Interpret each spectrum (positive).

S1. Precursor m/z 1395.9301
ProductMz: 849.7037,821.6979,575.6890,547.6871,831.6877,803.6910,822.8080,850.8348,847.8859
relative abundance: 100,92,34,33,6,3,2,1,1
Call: Tentative composition C75H138NaO17P2+. This scan alone may not settle the call. Much of the strong signal is not assigned to this ion. It comes off at 3899 s.

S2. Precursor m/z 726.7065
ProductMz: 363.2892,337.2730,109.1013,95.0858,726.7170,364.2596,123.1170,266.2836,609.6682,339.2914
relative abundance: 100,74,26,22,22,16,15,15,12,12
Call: Candidate ion formulas, none certain: C44H92N3O4+, score 0.14. Fragments with one fitting formula: 123.1170 C9H15+, 109.1013 C8H13+, 95.0858 C7H11+. It comes off at 3904 s.

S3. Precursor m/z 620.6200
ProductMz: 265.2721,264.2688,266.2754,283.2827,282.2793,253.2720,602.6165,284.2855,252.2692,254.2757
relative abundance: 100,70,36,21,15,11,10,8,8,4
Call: Tentative composition C41H80NO2+. The selected precursor is its M+2 isotope peak. It comes off at 3915 s.

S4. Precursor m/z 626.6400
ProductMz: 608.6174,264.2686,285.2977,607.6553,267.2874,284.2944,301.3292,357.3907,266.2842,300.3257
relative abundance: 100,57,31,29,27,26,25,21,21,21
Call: Not annotated. It comes off at 3900 s.

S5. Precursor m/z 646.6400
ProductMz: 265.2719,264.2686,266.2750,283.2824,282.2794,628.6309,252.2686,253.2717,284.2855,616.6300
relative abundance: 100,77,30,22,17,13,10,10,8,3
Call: Tentative composition C43H82NO2+. The selected precursor is its M+2 isotope peak. It comes off at 3912 s.

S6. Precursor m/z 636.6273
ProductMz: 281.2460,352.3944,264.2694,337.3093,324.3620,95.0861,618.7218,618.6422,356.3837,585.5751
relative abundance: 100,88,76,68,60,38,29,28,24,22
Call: Tentative composition C41H82NO3+. It comes off at 3909 s.
Peak assignments: 95.0861 C7H11+; 264.2694 C18H34N+; 281.2460 C18H33O2+; 324.3620 C22H46N+; 337.3093 C22H41O2+; 352.3944 C24H50N+

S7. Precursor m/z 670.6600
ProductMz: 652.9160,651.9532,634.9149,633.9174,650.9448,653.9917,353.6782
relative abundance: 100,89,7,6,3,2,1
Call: The ion is C42H86NO4+. The selected precursor is its M+2 isotope peak. It comes off at 3903 s.

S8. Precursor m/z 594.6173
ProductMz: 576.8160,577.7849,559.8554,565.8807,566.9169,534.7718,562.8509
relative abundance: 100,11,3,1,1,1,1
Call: The ion is C39H80NO2+. This scan alone may not settle the call. Much of the strong signal is not assigned to this ion. It comes off at 3909 s.

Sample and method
Source: Homo sapiens
Mass spectrometer: LTQ Orbitrap Velos
Preparation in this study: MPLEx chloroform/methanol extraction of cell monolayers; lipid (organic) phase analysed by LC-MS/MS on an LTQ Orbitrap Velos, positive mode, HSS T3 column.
Run details: treatment: mock infection; time: 24 h; method: lipidomics LC-MS/MS positive mode, HSS T3 column, LTQ Orbitrap Velos; material: primary human airway epithelial cells
Title: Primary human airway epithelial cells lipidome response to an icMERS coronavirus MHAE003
